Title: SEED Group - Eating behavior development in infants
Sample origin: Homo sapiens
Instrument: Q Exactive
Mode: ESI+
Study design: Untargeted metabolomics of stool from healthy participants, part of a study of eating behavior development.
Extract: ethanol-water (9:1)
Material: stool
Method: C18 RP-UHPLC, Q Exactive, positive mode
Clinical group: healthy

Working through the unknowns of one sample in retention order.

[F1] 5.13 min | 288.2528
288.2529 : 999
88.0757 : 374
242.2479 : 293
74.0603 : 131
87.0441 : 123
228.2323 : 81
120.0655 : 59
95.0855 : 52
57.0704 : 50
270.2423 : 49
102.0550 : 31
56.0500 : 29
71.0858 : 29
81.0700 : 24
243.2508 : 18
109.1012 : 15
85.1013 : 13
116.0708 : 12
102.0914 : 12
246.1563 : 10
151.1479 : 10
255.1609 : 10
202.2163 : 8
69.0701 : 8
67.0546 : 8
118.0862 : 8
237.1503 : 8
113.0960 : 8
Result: Likely formula C16H33NO3 ([M+H]+, ion C16H34NO3+). (p = 0.95).
Peak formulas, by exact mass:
  56.0500: C3H6N+
  57.0704: C4H9+
  71.0858: C5H11+
  74.0603: C3H8NO+
  81.0700: C6H9+
  87.0441: C4H7O2+
  88.0757: C4H10NO+
  95.0855: C7H11+ (loss of C9H23NO3)
  102.0550: C4H8NO2+ (loss of C12H26O)
  109.1012: C8H13+ (loss of C8H21NO3)
  120.0655: C4H10NO3+ (loss of C12H24)
  228.2323: C14H30NO+ (loss of C2H4O2)
  242.2479: C15H32NO+ (loss of CH2O2)
  270.2423: C16H32NO2+ (loss of H2O)
  288.2529: C16H34NO3+ (precursor)
Candidates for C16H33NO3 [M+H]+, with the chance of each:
  2-[dodecyl(2-hydroxyethyl)amino]acetic acid, CCCCCCCCCCCCN(CCO)CC(=O)O (25%)
  none of these (75%)

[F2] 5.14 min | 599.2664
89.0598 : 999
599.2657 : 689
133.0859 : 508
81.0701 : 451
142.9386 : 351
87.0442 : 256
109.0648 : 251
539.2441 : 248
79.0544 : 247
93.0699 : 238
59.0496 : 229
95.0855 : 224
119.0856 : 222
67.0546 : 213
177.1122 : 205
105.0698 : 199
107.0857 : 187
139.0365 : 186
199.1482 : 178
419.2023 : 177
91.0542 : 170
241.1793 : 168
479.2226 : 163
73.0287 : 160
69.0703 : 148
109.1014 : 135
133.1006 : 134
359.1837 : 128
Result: Tentative composition C27H44NaO13+. This ion alone may not settle the call. (p = 0.54).
Peak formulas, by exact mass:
  59.0496: C3H7O+
  67.0546: C5H7+
  69.0703: C5H9+
  73.0287: C3H5O2+
  79.0544: C6H7+
  81.0701: C6H9+
  87.0442: C4H7O2+
  89.0598: C4H9O2+
  91.0542: C7H7+
  93.0699: C7H9+
  95.0855: C7H11+
  105.0698: C8H9+
  107.0857: C8H11+
  109.0648: C7H9O+
  109.1014: C8H13+
  119.0856: C9H11+
  139.0365: C5H8NaO3+
  177.1122: C8H17O4+
  199.1482: C15H19+
  241.1793: C14H25O3+
  359.1837: C19H28NaO5+
  599.2657: C27H44NaO13+ (precursor)

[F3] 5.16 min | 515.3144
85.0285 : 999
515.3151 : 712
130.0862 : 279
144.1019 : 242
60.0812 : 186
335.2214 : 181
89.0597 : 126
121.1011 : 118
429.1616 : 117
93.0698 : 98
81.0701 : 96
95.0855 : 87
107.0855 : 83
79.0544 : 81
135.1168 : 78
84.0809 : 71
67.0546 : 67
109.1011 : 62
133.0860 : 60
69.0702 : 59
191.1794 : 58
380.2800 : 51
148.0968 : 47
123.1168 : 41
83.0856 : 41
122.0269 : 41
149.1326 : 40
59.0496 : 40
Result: Tentative formulas, best first: C26H47N2O6S+ (score 0.68, explains 95%). Under C26H47N2O6S+: fragment formulas: 380.2800 C22H38NO4+, 335.2214 C20H31O4+, 191.1794 C14H23+, 149.1326 C11H17+, 148.0968 C6H14NO3+, 144.1019 C7H14NO2+, 135.1168 C10H15+, 130.0862 C6H12NO2+, 123.1168 C9H15+, 122.0269 C3H8NO2S+, 121.1011 C9H13+, 109.1011 C8H13+, 107.0855 C8H11+, 95.0855 C7H11+, 93.0698 C7H9+, 85.0285 C4H5O2+, 84.0809 C5H10N+, 83.0856 C6H11+, 81.0701 C6H9+, 79.0544 C6H7+, 69.0702 C5H9+, 67.0546 C5H7+, 60.0812 C3H10N+, 59.0496 C3H7O+. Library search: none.

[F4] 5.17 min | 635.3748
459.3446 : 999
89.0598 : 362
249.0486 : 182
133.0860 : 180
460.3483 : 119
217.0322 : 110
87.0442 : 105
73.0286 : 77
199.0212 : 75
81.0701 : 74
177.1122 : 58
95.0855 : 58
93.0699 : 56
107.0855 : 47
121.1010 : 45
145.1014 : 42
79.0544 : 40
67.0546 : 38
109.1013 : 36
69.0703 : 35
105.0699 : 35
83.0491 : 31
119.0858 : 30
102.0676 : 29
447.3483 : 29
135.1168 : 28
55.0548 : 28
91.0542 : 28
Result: Likely formula C33H56O10 ([M+Na]+, ion C33H56NaO10+). (p = 0.86).
Peak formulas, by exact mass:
  73.0286: C3H5O2+
  79.0544: C6H7+
  81.0701: C6H9+
  87.0442: C4H7O2+
  89.0598: C4H9O2+
  93.0699: C7H9+
  95.0855: C7H11+
  107.0855: C8H11+
  121.1010: C9H13+
  145.1014: C11H13+
  177.1122: C8H17O4+
  199.0212: C6H8NaO6+
  217.0322: C6H10NaO7+
  459.3446: C27H48NaO4+ (loss of C6H8O6)

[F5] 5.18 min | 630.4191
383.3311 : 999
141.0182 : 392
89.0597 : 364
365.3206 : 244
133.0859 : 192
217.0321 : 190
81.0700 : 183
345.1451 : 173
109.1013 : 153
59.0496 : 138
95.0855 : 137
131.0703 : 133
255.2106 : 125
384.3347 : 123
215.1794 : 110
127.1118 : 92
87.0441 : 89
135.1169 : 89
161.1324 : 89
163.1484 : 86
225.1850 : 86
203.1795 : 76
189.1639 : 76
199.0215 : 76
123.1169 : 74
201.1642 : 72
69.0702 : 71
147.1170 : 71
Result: Likely formula C33H56O10 ([M+NH4]+, ion C33H60NO10+). (p = 0.71).
Peak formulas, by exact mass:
  59.0496: C3H7O+
  69.0702: C5H9+
  81.0700: C6H9+
  87.0441: C4H7O2+
  89.0597: C4H9O2+
  95.0855: C7H11+
  109.1013: C8H13+
  123.1169: C9H15+
  127.1118: C8H15O+
  131.0703: C6H11O3+
  135.1169: C10H15+
  141.0182: C6H5O4+
  147.1170: C11H15+
  161.1324: C12H17+
  163.1484: C12H19+
  189.1639: C14H21+
  201.1642: C15H21+
  203.1795: C15H23+
  215.1794: C16H23+
  225.1850: C14H25O2+
  255.2106: C19H27+

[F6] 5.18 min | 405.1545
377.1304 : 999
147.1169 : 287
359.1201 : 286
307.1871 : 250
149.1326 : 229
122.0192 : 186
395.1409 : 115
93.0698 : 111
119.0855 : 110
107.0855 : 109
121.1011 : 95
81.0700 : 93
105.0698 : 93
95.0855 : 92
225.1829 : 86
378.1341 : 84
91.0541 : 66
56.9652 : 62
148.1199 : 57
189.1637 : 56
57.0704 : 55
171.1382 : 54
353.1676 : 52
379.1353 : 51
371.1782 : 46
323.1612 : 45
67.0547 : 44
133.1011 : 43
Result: Tentative composition C16H30NaO8S+. A better scan would help confirm this.

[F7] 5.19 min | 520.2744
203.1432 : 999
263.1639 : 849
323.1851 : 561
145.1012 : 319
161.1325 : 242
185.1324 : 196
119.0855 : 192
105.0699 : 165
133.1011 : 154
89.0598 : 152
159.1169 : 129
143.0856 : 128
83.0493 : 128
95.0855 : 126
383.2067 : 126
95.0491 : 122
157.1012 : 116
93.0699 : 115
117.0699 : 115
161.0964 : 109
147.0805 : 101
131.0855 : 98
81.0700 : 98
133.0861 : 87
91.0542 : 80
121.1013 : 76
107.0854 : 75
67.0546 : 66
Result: Likely formula C24H38O11 ([M+NH4]+, ion C24H42NO11+). A better scan would help confirm this. (p = 0.80).
Peak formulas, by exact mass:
  67.0546: C5H7+
  81.0700: C6H9+
  83.0493: C5H7O+
  89.0598: C4H9O2+
  91.0542: C7H7+
  93.0699: C7H9+
  95.0491: C6H7O+
  95.0855: C7H11+
  105.0699: C8H9+
  107.0854: C8H11+
  117.0699: C9H9+
  119.0855: C9H11+
  121.1013: C9H13+
  131.0855: C10H11+
  143.0856: C11H11+
  145.1012: C11H13+
  147.0805: C10H11O+
  157.1012: C12H13+
  159.1169: C12H15+
  161.0964: C11H13O+
  161.1325: C12H17+
  185.1324: C14H17+
  203.1432: C14H19O+
  263.1639: C16H23O3+
  323.1851: C18H27O5+ (loss of C6H15NO6)
  383.2067: C20H31O7+ (loss of C4H11NO4)

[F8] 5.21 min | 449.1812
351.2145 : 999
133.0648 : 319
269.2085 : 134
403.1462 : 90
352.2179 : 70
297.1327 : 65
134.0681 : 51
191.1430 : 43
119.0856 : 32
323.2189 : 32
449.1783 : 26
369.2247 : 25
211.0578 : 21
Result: Likely formula C18H34O9S ([M+Na]+, ion C18H34NaO9S+). This ion alone may not settle the call. (p = 0.74).
Peak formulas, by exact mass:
  133.0648: C9H9O+
  191.1430: C13H19O+
  269.2085: C14H30NaO3+ (loss of C4H4O6S)
  297.1327: C15H21O6+ (loss of C3H13NaO3S)
  351.2145: C18H32NaO5+ (loss of H2O4S)
  449.1783: C18H34NaO9S+ (precursor)

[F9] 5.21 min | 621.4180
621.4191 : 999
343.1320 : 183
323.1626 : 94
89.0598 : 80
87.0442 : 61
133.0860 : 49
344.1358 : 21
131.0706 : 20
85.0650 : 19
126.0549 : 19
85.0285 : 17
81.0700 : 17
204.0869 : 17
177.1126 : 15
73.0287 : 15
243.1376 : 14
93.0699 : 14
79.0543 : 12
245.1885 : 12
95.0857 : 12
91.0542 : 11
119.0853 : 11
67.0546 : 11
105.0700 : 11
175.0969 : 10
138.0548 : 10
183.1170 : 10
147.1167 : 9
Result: Tentative composition C30H62NaO11+. A better scan would help confirm this. (p = 0.70).
Peak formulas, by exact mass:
  67.0546: C5H7+
  73.0287: C3H5O2+
  79.0543: C6H7+
  81.0700: C6H9+
  85.0285: C4H5O2+
  85.0650: C5H9O+
  87.0442: C4H7O2+
  89.0598: C4H9O2+
  91.0542: C7H7+
  93.0699: C7H9+
  95.0857: C7H11+
  105.0700: C8H9+
  119.0853: C9H11+
  131.0706: C6H11O3+
  147.1167: C11H15+
  175.0969: C8H15O4+
  177.1126: C8H17O4+
  183.1170: C14H15+
  243.1376: C16H19O2+
  621.4191: C30H62NaO11+ (precursor)

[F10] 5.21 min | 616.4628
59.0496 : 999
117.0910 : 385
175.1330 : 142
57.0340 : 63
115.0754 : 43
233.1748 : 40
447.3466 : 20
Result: Likely PPG (10), CC(O)COC(C)COC(C)COC(C)COC(C)COC(C)COC(C)COC(C)COC(C)COC(C)CO (C30H62O11, [M+NH4]+). (p = 0.81).
Peak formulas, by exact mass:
  57.0340: C3H5O+
  59.0496: C3H7O+
  115.0754: C6H11O2+
  117.0910: C6H13O2+
  175.1330: C9H19O3+
  233.1748: C12H25O4+
Candidates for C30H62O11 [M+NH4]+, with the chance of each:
  PPG (10), CC(O)COC(C)COC(C)COC(C)COC(C)COC(C)COC(C)COC(C)COC(C)COC(C)CO (81%)
  CC(O)COC(C)COC(C)COC(C)COC(C)COCC(C)OCC(C)OCC(C)OCC(C)OCC(C)O (6%)
  none of these (13%)

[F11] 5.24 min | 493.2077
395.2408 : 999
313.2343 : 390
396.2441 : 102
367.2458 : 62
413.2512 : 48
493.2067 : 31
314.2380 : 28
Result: Tentative composition C20H38NaO10S+. (p = 0.51).
Peak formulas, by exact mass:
  313.2343: C16H34NaO4+ (loss of C4H4O6S)
  367.2458: C19H36NaO5+ (loss of CH2O5S)
  395.2408: C20H36NaO6+ (loss of H2O4S)
  413.2512: C20H38NaO7+ (loss of SO3)
  493.2067: C20H38NaO10S+ (precursor)

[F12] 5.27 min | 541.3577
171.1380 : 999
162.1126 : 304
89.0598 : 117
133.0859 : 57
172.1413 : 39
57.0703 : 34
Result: [M+H]+ of C26H52O11; best candidate, uncertain: CCCCCCCC(=O)OCCOCCOCCOCCOCCOCCOCCOCCOCCO. (p = 0.61).
Peak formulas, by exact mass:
  89.0598: C4H9O2+
  171.1380: C10H19O2+
Candidates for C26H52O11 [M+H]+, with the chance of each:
  CCCCCCCC(=O)OCCOCCOCCOCCOCCOCCOCCOCCOCCO (61%)
  none of these (39%)

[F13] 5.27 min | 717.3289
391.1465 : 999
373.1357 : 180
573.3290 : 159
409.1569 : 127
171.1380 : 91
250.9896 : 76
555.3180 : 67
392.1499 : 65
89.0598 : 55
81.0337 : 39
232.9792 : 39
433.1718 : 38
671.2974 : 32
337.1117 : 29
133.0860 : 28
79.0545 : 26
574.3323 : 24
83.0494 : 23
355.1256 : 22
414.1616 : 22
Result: By mass alone: 171.1380 C10H19O2+, 89.0598 C4H9O2+. Formula: undetermined. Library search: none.

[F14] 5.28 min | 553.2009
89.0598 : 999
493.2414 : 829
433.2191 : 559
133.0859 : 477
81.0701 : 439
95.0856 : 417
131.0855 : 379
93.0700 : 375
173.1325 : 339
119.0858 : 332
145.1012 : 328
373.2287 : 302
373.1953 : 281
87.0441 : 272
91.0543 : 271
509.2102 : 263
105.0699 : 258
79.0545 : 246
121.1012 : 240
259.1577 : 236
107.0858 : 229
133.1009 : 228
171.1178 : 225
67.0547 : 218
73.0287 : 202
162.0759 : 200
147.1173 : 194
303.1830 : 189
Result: Neutral losses: CO2 to 509.2102. By mass alone: 173.1325 C13H17+, 147.1173 C11H15+, 145.1012 C11H13+, 131.0855 C10H11+, 121.1012 C9H13+, 119.0858 C9H11+, 107.0858 C8H11+, 105.0699 C8H9+, 95.0856 C7H11+, 93.0700 C7H9+, 91.0543 C7H7+, 89.0598 C4H9O2+, 87.0441 C4H7O2+, 81.0701 C6H9+, 79.0545 C6H7+, 73.0287 C3H5O2+, 67.0547 C5H7+. Commonly read as 91.0543 (benzyl or tropylium), 89.0598 (polyethylene glycol unit), though other structures fit. Formula: undetermined. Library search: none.

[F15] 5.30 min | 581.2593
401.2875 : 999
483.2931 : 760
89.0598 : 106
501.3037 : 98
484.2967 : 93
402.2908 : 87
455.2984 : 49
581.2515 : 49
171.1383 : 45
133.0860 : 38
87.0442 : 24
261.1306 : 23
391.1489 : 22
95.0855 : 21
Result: Tentative composition C24H46NaO12S+. (p = 0.74).
Peak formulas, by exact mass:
  89.0598: C4H9O2+
  171.1383: C10H19O2+
  401.2875: C20H42NaO6+ (loss of C4H4O6S)
  455.2984: C23H44NaO7+ (loss of CH2O5S)
  483.2931: C24H44NaO8+ (loss of H2O4S)
  501.3037: C24H46NaO9+ (loss of SO3)

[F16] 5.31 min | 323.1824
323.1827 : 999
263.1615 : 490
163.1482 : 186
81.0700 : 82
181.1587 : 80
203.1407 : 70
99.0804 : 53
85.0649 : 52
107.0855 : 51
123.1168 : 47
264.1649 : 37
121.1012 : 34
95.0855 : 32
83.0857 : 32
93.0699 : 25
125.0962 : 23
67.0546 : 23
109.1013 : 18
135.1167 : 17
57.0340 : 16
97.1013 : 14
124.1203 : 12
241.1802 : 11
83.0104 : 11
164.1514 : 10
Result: Likely formula C16H28O5 ([M+Na]+, ion C16H28NaO5+). (p = 0.78).
Peak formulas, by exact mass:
  67.0546: C5H7+
  81.0700: C6H9+
  83.0857: C6H11+
  85.0649: C5H9O+
  93.0699: C7H9+
  95.0855: C7H11+
  99.0804: C6H11O+
  107.0855: C8H11+
  121.1012: C9H13+
  123.1168: C9H15+
  125.0962: C8H13O+ (loss of C8H15NaO4)
  163.1482: C12H19+ (loss of C4H9NaO5)
  181.1587: C12H21O+ (loss of C4H7NaO4)
  203.1407: C12H20NaO+ (loss of C4H8O4)
  263.1615: C14H24NaO3+ (loss of C2H4O2)
  323.1827: C16H28NaO5+ (precursor)

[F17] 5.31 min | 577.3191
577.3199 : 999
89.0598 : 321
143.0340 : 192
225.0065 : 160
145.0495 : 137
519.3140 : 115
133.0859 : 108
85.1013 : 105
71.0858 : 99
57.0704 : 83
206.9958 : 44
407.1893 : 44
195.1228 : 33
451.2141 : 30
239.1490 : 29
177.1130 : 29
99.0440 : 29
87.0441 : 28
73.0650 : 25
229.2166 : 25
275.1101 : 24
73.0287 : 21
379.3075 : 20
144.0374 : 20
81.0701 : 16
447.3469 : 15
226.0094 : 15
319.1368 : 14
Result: Likely formula C26H50O12 ([M+Na]+, ion C26H50NaO12+). (p = 0.70).
Peak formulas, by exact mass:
  57.0704: C4H9+
  71.0858: C5H11+
  73.0287: C3H5O2+
  73.0650: C4H9O+
  81.0701: C6H9+
  85.1013: C6H13+
  87.0441: C4H7O2+
  89.0598: C4H9O2+
  99.0440: C5H7O2+
  143.0340: C6H7O4+
  145.0495: C6H9O4+
  177.1130: C8H17O4+
  195.1228: C8H19O5+
  229.2166: C14H29O2+
  239.1490: C10H23O6+
  275.1101: C10H20NaO7+
  319.1368: C12H24NaO8+
  407.1893: C16H32NaO10+ (loss of C10H18O2)
  451.2141: C18H36NaO11+ (loss of C8H14O)
  519.3140: C24H48NaO10+ (loss of C2H2O2)
  577.3199: C26H50NaO12+ (precursor)
Candidates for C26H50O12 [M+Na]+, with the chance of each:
  CCCCCCCC(=O)OCCOCCOCCOCCOCCOCCOCCOCCOCC(=O)O (33%)
  CCCCC(CC)C(=O)OCCOCCOCCOCCOCCOCCOCCOCCOCC(=O)O (19%)
  none of these (48%)

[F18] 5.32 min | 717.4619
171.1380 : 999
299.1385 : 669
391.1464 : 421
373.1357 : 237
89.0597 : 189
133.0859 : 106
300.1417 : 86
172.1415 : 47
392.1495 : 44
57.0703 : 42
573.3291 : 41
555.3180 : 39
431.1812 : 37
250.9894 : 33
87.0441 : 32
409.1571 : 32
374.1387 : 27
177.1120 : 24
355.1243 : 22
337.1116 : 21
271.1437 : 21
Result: Likely formula C34H68O15 ([M+H]+, ion C34H69O15+). (p = 0.75).
Peak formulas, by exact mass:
  57.0703: C4H9+
  89.0597: C4H9O2+
  171.1380: C10H19O2+
  373.1357: C13H25O12+
  391.1464: C13H27O13+
Candidates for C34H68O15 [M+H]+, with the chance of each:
  CCCCCCCC(=O)OCCOCCOCCOCCOCCOCCOCCOCCOCCOCCOCCOCCOCCO (30%)
  CCCCC(CC)C(=O)OCCOCCOCCOCCOCCOCCOCCOCCOCCOCCOCCOCCOCCO (26%)
  none of these (44%)

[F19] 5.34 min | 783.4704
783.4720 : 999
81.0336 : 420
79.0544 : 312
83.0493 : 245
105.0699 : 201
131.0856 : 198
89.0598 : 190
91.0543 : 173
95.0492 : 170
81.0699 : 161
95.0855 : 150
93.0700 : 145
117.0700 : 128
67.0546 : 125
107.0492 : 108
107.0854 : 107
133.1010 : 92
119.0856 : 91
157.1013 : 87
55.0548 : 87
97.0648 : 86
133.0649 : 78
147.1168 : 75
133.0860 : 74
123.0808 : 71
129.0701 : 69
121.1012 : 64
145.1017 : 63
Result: [M+Na]+ of C36H72O16; best candidate, uncertain: CCCCCCCC(=O)OCCOCCOCCOCCOCCOCCOCCOCCOCCOCCOCCOCCOCCOCCO. This ion alone may not settle the call. (p = 0.58).
Peak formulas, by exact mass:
  55.0548: C4H7+
  67.0546: C5H7+
  79.0544: C6H7+
  81.0336: C5H5O+
  81.0699: C6H9+
  83.0493: C5H7O+
  89.0598: C4H9O2+
  91.0543: C7H7+
  93.0700: C7H9+
  95.0492: C6H7O+
  95.0855: C7H11+
  97.0648: C6H9O+
  105.0699: C8H9+
  107.0492: C7H7O+
  107.0854: C8H11+
  117.0700: C9H9+
  119.0856: C9H11+
  121.1012: C9H13+
  123.0808: C8H11O+
  129.0701: C10H9+
  131.0856: C10H11+
  133.0649: C9H9O+
  145.1017: C11H13+
  147.1168: C11H15+
  157.1013: C12H13+
  783.4720: C36H72NaO16+ (precursor)
